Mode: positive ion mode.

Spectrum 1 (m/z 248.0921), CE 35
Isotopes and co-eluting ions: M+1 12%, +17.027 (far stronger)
84.0445 [35%] = C4H6NO+ / 91.0544 [20%] = C7H7+ / 102.0551 [27%] = C4H8NO2+ / 130.0501 [100%] = C5H8NO3+ / 131.0536 [5%] / 136.0760 [4%] = C8H10NO+ / 137.0796 [5%]
Assignment: [M+H-H2O]+ of C13H15NO5; a weak lead is N-Phenylacetylglutamic acid, O=C(O)CCC(NC(=O)Cc1ccccc1)C(=O)O or something close to it. Class: Carboxylic acids and derivatives. RT 5.3 min.
Chance of each structure for C13H15NO5 [M+H-H2O]+: N-Phenylacetylglutamic acid, O=C(O)CCC(NC(=O)Cc1ccccc1)C(=O)O, p=44% | something else, p=56%

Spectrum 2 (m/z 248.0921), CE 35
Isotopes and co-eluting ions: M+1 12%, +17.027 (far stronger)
58.0652 [4%] = C3H8N+ / 84.0445 [42%] = C4H6NO+ / 85.0479 [24%] / 91.0543 [20%] = C7H7+ / 92.0578 [18%] / 102.0551 [24%] = C4H8NO2+ / 103.0586 [8%] / 107.0857 [10%] = C8H11+ / 130.0500 [100%] = C5H8NO3+ / 131.0534 [67%] / 132.0546 [9%] / 149.0965 [7%] = C10H13O+ loss of C3HNO3
Assignment: [M+H-H2O]+ of C13H15NO5; best candidate, uncertain: N-Phenylacetylglutamic acid, O=C(O)CCC(NC(=O)Cc1ccccc1)C(=O)O. Class: Carboxylic acids and derivatives. RT 5.3 min.
Chance of each structure: N-Phenylacetylglutamic acid, O=C(O)CCC(NC(=O)Cc1ccccc1)C(=O)O as [M+H-H2O]+, p=64% | 5-oxo-1-(2-phenylacetyl)pyrrolidine-2-carboxylic acid, O=C(O)C1CCC(=O)N1C(=O)Cc1ccccc1 as [M+H]+, p=12% | something else, p=24%

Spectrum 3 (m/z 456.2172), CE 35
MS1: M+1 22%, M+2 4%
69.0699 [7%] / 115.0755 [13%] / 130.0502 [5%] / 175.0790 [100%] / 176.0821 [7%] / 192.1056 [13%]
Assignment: Candidate ion formulas, none certain: C21H34N3O6S+, score 0.81. If right, neutral C21H33N3O6S, [M+H]+. Under C21H34N3O6S+: fragment formulas: 192.1056 C8H18NO2S+, 175.0790 C8H15O2S+, 130.0502 C5H8NO3+, 115.0755 C6H11O2+, 69.0699 C5H9+. RT 5.3 min.

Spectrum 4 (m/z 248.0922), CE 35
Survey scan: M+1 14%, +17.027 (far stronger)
84.0444 [30%] = C4H6NO+ / 91.0544 [23%] = C7H7+ / 102.0551 [21%] = C4H8NO2+ / 130.0500 [100%] = C5H8NO3+ / 131.0534 [7%] / 137.0793 [6%]
Assignment: [M+H-H2O]+ of C13H15NO5; a weak lead is N-Phenylacetylglutamic acid, O=C(O)CCC(NC(=O)Cc1ccccc1)C(=O)O or something close to it. Class: Carboxylic acids and derivatives. RT 5.3 min.
Chance of each structure for C13H15NO5 [M+H-H2O]+: N-Phenylacetylglutamic acid, O=C(O)CCC(NC(=O)Cc1ccccc1)C(=O)O, p=44% | something else, p=56%

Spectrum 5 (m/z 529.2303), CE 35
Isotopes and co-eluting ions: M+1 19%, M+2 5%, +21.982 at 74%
75.0285 [11%] / 121.0334 [12%] / 130.0500 [100%] = C5H8NO3+ / 147.0770 [13%] = C5H11N2O3+ / 159.0193 [12%] / 162.0555 [58%] = C9H8NO2+ / 164.0155 [12%] / 175.0791 [32%] / 348.3483 [12%] / 369.2675 [14%] / 446.2910 [12%]
Assignment: Likely Phenylacetylglutamine, NC(=O)CCC(NC(=O)Cc1ccccc1)C(=O)O (C13H16N2O4, [2M+H]+). Class: Carboxylic acids and derivatives. Another ion of the same compound would help confirm this. RT 5.3 min.

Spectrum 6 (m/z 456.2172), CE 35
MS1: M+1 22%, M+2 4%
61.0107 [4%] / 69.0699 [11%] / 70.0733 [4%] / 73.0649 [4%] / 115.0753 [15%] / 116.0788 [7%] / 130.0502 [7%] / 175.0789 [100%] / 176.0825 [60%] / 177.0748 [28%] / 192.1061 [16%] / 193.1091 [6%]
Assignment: Candidate ion formulas, none certain: C21H34N3O6S+, score 0.63. If right, neutral C21H33N3O6S, [M+H]+. Under C21H34N3O6S+: fragments: 192.1061 C8H18NO2S+, 176.0825 C9H10N3O+, 175.0789 C8H15O2S+, 130.0502 C5H8NO3+, 115.0753 C6H11O2+, 73.0649 C4H9O+, 69.0699 C5H9+, 61.0107 C2H5S+. RT 5.3 min.

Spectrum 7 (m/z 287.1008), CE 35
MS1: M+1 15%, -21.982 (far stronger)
85.0285 [4%] = C4H5O2+ / 123.0531 [30%] = C4H8N2NaO+ / 124.0758 [64%] = C7H10NO+ / 125.0793 [9%] / 130.0504 [4%] = C5H8NO3+ / 131.8496 [3%] / 151.0479 [10%] = C5H8N2NaO2+ / 152.0322 [9%] = C5H7NNaO3+ / 158.0638 [4%] / 159.0416 [5%] = C8H8NaO2+ / 169.0587 [9%] = C5H10N2NaO3+ / 242.0791 [8%] = C12H13NNaO3+ loss of CH3NO / 270.0746 [20%] = C13H13NNaO4+ loss of NH3 / 287.1006 [100%] = precursor
Assignment: [M+Na]+ of C13H16N2O4; best candidate, uncertain: Phenylacetylglutamine, NC(=O)CCC(NC(=O)Cc1ccccc1)C(=O)O. Class: Carboxylic acids and derivatives. RT 5.3 min.
Chance of each structure for C13H16N2O4 [M+Na]+: Phenylacetylglutamine, NC(=O)CCC(NC(=O)Cc1ccccc1)C(=O)O, p=52% | something else, p=48%

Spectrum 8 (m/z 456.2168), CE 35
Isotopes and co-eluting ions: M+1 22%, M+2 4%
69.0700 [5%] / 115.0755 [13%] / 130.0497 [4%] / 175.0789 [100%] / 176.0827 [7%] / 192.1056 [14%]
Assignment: Candidate ion formulas, none certain: C21H34N3O6S+, score 0.54. If right, neutral C21H33N3O6S, [M+H]+. Under C21H34N3O6S+: peaks explained: 192.1056 C8H18NO2S+, 175.0789 C8H15O2S+, 130.0497 C5H8NO3+, 115.0755 C6H11O2+, 69.0700 C5H9+. RT 5.3 min.

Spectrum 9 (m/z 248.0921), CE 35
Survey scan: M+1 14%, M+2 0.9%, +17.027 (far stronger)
84.0445 [37%] = C4H6NO+ / 91.0544 [25%] = C7H7+ / 102.0551 [24%] = C4H8NO2+ / 107.0857 [6%] = C8H11+ / 130.0501 [100%] = C5H8NO3+ / 131.0533 [5%] / 137.0795 [4%] / 149.0964 [5%] = C10H13O+ loss of C3HNO3
Assignment: [M+H-H2O]+ of C13H15NO5; a weak lead is N-Phenylacetylglutamic acid, O=C(O)CCC(NC(=O)Cc1ccccc1)C(=O)O or something close to it. Class: Carboxylic acids and derivatives. RT 5.3 min.
Chance of each structure for C13H15NO5 [M+H-H2O]+: N-Phenylacetylglutamic acid, O=C(O)CCC(NC(=O)Cc1ccccc1)C(=O)O, p=44% | something else, p=56%

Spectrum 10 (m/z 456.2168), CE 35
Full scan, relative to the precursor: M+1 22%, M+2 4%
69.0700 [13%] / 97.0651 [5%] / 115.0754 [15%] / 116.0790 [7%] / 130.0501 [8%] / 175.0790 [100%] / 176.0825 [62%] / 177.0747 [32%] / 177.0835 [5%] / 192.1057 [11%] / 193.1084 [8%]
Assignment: Candidate ion formulas, none certain: C21H34N3O6S+, score 0.53. If right, neutral C21H33N3O6S, [M+H]+. Under C21H34N3O6S+: peaks explained: 192.1057 C8H18NO2S+, 176.0825 C9H10N3O+, 175.0790 C8H15O2S+, 130.0501 C5H8NO3+, 115.0754 C6H11O2+, 97.0651 C6H9O+, 69.0700 C5H9+. RT 5.3 min.

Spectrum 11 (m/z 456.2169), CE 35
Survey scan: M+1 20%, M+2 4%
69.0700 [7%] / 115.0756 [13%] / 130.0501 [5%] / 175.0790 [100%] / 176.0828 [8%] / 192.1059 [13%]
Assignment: Candidate ion formulas, none certain: C21H34N3O6S+, score 0.62. If right, neutral C21H33N3O6S, [M+H]+. Under C21H34N3O6S+: main product ions: 192.1059 C8H18NO2S+, 175.0790 C8H15O2S+, 130.0501 C5H8NO3+, 115.0756 C6H11O2+, 69.0700 C5H9+. RT 5.3 min.

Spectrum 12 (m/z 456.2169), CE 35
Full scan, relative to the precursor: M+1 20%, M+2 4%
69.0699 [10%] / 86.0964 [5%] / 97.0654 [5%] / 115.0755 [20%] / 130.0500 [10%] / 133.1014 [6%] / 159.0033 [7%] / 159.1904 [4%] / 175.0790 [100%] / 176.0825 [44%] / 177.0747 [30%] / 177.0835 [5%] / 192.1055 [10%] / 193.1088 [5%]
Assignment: Candidate ion formulas, none certain: C21H34N3O6S+, score 0.60. If right, neutral C21H33N3O6S, [M+H]+. Under C21H34N3O6S+: main product ions: 192.1055 C8H18NO2S+, 175.0790 C8H15O2S+, 159.0033 C4H3N2O5+, 133.1014 C10H13+, 130.0500 C5H8NO3+, 115.0755 C6H11O2+, 97.0654 C6H9O+, 86.0964 C5H12N+, 69.0699 C5H9+. RT 5.4 min.

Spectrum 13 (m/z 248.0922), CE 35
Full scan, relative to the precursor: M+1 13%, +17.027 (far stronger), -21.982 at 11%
81.0701 [4%] = C6H9+ / 84.0445 [35%] = C4H6NO+ / 85.0649 [7%] = C5H9O+ / 91.0543 [23%] = C7H7+ / 102.0552 [24%] = C4H8NO2+ / 107.0856 [19%] = C8H11+ / 121.1013 [4%] / 122.0271 [15%] / 130.0500 [100%] = C5H8NO3+ / 131.0535 [6%] / 137.0792 [7%] / 149.0962 [19%] = C10H13O+ loss of C3HNO3 / 231.1047 [4%]
Assignment: [M+H-H2O]+ of C13H15NO5; best candidate, uncertain: N-Phenylacetylglutamic acid, O=C(O)CCC(NC(=O)Cc1ccccc1)C(=O)O. Class: Carboxylic acids and derivatives. RT 5.4 min.
Chance of each structure: N-Phenylacetylglutamic acid, O=C(O)CCC(NC(=O)Cc1ccccc1)C(=O)O as [M+H-H2O]+, p=65% | 5-oxo-1-(2-phenylacetyl)pyrrolidine-2-carboxylic acid, O=C(O)C1CCC(=O)N1C(=O)Cc1ccccc1 as [M+H]+, p=12% | something else, p=23%

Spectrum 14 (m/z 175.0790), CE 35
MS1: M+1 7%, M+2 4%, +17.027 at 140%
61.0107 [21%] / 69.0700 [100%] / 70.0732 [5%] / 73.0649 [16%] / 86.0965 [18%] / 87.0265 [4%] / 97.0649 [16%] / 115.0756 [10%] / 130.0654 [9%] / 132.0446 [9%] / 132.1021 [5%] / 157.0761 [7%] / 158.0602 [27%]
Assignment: Small ions: 115.0756 C6H11O2+, 97.0649 C6H9O+, 73.0649 C4H9O+, 69.0700 C5H9+. RT 5.4 min.

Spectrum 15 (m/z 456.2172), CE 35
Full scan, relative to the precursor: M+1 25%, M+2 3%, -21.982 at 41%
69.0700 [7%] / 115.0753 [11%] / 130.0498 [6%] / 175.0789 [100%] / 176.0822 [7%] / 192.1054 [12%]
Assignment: Small ions: 130.0498 C5H8NO3+, 115.0753 C6H11O2+, 69.0700 C5H9+. RT 5.4 min.

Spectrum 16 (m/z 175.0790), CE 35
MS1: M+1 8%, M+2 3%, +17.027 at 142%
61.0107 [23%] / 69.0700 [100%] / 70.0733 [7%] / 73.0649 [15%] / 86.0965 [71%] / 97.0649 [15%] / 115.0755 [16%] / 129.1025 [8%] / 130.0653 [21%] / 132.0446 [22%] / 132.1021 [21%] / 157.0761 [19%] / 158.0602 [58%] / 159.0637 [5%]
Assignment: Small ions: 129.1025 C6H13N2O+, 115.0755 C6H11O2+, 97.0649 C6H9O+, 73.0649 C4H9O+, 69.0700 C5H9+. RT 5.4 min.

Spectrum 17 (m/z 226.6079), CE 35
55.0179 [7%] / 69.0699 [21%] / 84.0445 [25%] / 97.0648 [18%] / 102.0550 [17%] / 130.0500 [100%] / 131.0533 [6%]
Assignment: Unassigned. RT 5.4 min.

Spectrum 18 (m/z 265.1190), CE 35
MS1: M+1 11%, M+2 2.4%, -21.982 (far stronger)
60.0809 [5%] = C3H10N+ / 84.0445 [14%] = C4H6NO+ / 85.0285 [74%] = C4H5O2+ / 91.0544 [14%] = C7H7+ benzyl/tropylium / 105.0335 [5%] = C7H5O+ / 129.0660 [11%] = C5H9N2O2+ / 130.0500 [100%] = C5H8NO3+ / 131.0532 [5%] / 136.0758 [17%] = C8H10NO+ / 147.0766 [14%] = C5H11N2O3+ / 207.0655 [16%] = C11H11O4+ loss of C2H6N2 / 265.1165 [8%] = precursor
Assignment: Likely Phenylacetylglutamine, NC(=O)CCC(NC(=O)Cc1ccccc1)C(=O)O (C13H16N2O4, [M+H]+). Class: Carboxylic acids and derivatives. RT 5.4 min.
Chance of each structure for C13H16N2O4 [M+H]+: Phenylacetylglutamine, NC(=O)CCC(NC(=O)Cc1ccccc1)C(=O)O, p=84% | something else, p=16%

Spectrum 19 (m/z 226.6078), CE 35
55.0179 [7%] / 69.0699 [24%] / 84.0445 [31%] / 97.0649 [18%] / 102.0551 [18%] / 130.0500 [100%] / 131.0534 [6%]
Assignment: Unknown. RT 5.4 min.

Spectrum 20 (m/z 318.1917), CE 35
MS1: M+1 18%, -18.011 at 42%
60.0809 [29%] = C3H10N+ / 83.0857 [15%] = C6H11+ / 85.0285 [69%] = C4H5O2+ / 111.0806 [16%] = C7H11O+ / 129.0912 [8%] = C7H13O2+ / 139.0756 [38%] = C8H11O2+ / 144.1021 [8%] = C7H14NO2+ / 157.0862 [100%] = C8H13O3+ / 158.0896 [9%] / 175.0968 [27%] = C8H15O4+ / 241.1075 [13%] = C12H17O5+ loss of C3H11NO / 259.1181 [22%] = C12H19O6+ loss of C3H9N / 318.1917 [62%] = precursor
Assignment: A weak lead: CAR 8:1;O2, C15H27NO6, [M+H]+. RT 5.4 min.

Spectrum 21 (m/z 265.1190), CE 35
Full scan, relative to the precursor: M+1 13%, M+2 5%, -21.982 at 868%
60.0808 [6%] = C3H10N+ / 84.0445 [7%] = C4H6NO+ / 85.0285 [100%] = C4H5O2+ / 91.0543 [7%] = C7H7+ benzyl/tropylium / 105.0336 [8%] = C7H5O+ / 129.0660 [8%] = C5H9N2O2+ / 130.0500 [57%] = C5H8NO3+ / 136.0758 [9%] = C8H10NO+ / 147.0766 [9%] = C5H11N2O3+ / 207.0655 [21%] = C11H11O4+ loss of C2H6N2
Assignment: Likely Phenylacetylglutamine, NC(=O)CCC(NC(=O)Cc1ccccc1)C(=O)O (C13H16N2O4, [M+H]+). Class: Carboxylic acids and derivatives. RT 5.4 min.
Chance of each structure for C13H16N2O4 [M+H]+: Phenylacetylglutamine, NC(=O)CCC(NC(=O)Cc1ccccc1)C(=O)O, p=84% | something else, p=16%

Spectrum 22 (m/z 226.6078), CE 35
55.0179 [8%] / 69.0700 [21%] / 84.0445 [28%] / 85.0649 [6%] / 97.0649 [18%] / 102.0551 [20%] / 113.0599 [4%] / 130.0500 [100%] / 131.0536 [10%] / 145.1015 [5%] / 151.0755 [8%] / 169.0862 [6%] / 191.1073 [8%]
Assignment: Unknown. RT 5.4 min.

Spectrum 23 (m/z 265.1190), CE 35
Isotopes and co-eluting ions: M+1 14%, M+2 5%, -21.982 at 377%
60.0808 [6%] = C3H10N+ / 84.0444 [7%] = C4H6NO+ / 85.0285 [100%] = C4H5O2+ / 91.0543 [9%] = C7H7+ benzyl/tropylium / 105.0336 [7%] = C7H5O+ / 129.0660 [8%] = C5H9N2O2+ / 130.0500 [63%] = C5H8NO3+ / 136.0758 [9%] = C8H10NO+ / 147.0765 [10%] = C5H11N2O3+ / 207.0655 [24%] = C11H11O4+ loss of C2H6N2
Assignment: Likely Phenylacetylglutamine, NC(=O)CCC(NC(=O)Cc1ccccc1)C(=O)O (C13H16N2O4, [M+H]+). RT 5.5 min.
Chance of each structure for C13H16N2O4 [M+H]+: Phenylacetylglutamine, NC(=O)CCC(NC(=O)Cc1ccccc1)C(=O)O, p=84% | something else, p=16%

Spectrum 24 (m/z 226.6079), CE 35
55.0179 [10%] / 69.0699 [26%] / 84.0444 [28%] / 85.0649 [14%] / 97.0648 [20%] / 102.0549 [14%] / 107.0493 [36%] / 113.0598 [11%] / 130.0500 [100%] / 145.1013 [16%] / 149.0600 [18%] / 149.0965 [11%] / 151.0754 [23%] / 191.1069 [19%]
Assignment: No annotation. RT 5.5 min.

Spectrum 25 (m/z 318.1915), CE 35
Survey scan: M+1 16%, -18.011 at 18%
60.0808 [26%] = C3H10N+ / 83.0856 [14%] = C6H11+ / 85.0285 [61%] = C4H5O2+ / 111.0806 [12%] = C7H11O+ / 129.0912 [4%] = C7H13O2+ / 139.0755 [28%] = C8H11O2+ / 144.1021 [6%] = C7H14NO2+ / 157.0861 [100%] = C8H13O3+ / 158.0896 [9%] / 175.0967 [21%] = C8H15O4+ / 241.1074 [12%] = C12H17O5+ loss of C3H11NO / 259.1178 [18%] = C12H19O6+ loss of C3H9N / 318.1916 [60%] = precursor
Assignment: A weak lead: CAR 8:1;O2, C15H27NO6, [M+H]+. RT 5.5 min.

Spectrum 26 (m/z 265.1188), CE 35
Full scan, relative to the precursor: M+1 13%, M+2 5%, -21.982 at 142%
60.0809 [5%] = C3H10N+ / 84.0445 [12%] = C4H6NO+ / 85.0285 [100%] = C4H5O2+ / 91.0543 [14%] = C7H7+ benzyl/tropylium / 101.0710 [6%] = C4H9N2O+ / 105.0337 [7%] = C7H5O+ / 129.0660 [9%] = C5H9N2O2+ / 130.0500 [86%] = C5H8NO3+ / 131.0533 [5%] / 136.0758 [12%] = C8H10NO+ / 147.0766 [16%] = C5H11N2O3+ / 207.0654 [20%] = C11H11O4+ loss of C2H6N2
Assignment: Likely Phenylacetylglutamine, NC(=O)CCC(NC(=O)Cc1ccccc1)C(=O)O (C13H16N2O4, [M+H]+). Class: Carboxylic acids and derivatives. RT 5.5 min.
Chance of each structure for C13H16N2O4 [M+H]+: Phenylacetylglutamine, NC(=O)CCC(NC(=O)Cc1ccccc1)C(=O)O, p=84% | something else, p=16%

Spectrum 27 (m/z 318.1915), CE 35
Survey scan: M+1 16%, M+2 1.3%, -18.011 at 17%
60.0808 [25%] = C3H10N+ / 83.0856 [16%] = C6H11+ / 85.0285 [60%] = C4H5O2+ / 111.0806 [12%] = C7H11O+ / 129.0911 [5%] = C7H13O2+ / 139.0755 [32%] = C8H11O2+ / 144.1021 [7%] = C7H14NO2+ / 157.0861 [100%] = C8H13O3+ / 158.0894 [9%] / 175.0967 [26%] = C8H15O4+ / 241.1072 [12%] = C12H17O5+ loss of C3H11NO / 259.1179 [20%] = C12H19O6+ loss of C3H9N / 318.1915 [60%] = precursor
Assignment: A weak lead: CAR 8:1;O2, C15H27NO6, [M+H]+. RT 5.5 min.

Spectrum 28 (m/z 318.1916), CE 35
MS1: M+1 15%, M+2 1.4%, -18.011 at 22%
60.0808 [33%] = C3H10N+ / 83.0857 [17%] = C6H11+ / 85.0285 [67%] = C4H5O2+ / 111.0806 [13%] = C7H11O+ / 129.0912 [5%] = C7H13O2+ / 139.0756 [34%] = C8H11O2+ / 144.1021 [8%] = C7H14NO2+ / 157.0861 [100%] = C8H13O3+ / 158.0896 [9%] / 175.0966 [29%] = C8H15O4+ / 213.1126 [7%] = C11H17O4+ / 241.1071 [12%] = C12H17O5+ loss of C3H11NO / 259.1178 [19%] = C12H19O6+ loss of C3H9N / 318.1916 [63%] = precursor
Assignment: A weak lead: CAR 8:1;O2, C15H27NO6, [M+H]+. RT 5.5 min.

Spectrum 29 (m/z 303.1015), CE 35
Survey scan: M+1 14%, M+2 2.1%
60.0809 [22%] = C3H10N+ / 84.0444 [34%] = C4H6NO+ / 85.0285 [96%] = C4H5O2+ / 102.0550 [26%] = C4H8NO2+ / 113.0962 [17%] = C7H13O+ / 114.0996 [15%] / 130.0500 [39%] = C5H8NO3+ / 141.0912 [43%] = C8H13O2+ / 142.0946 [37%] / 148.0606 [18%] = C5H10NO4+ / 172.0428 [100%] = C7H10NO2S+ / 197.0745 [25%] = C9H13N2OS+ / 215.0852 [51%] = C9H15N2O2S+ loss of C3H4O3 / 261.0912 [20%] = C10H17N2O4S+ loss of C2H2O
Assignment: C12H19N2O5S+; most likely C12H18N2O5S as [M+H]+. No structure assigned. Class: Carboxylic acids and derivatives. RT 5.5 min.

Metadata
MS platform: Thermo Orbitrap Exploris 480
Sample metadata: run type: pooled QC; chromatography: Reversed phase; ACQUITY UPLC HSS C18 (100 x 2.1mm,1.8um); material: Urine; sample source: Solvent Mixture
Dataset: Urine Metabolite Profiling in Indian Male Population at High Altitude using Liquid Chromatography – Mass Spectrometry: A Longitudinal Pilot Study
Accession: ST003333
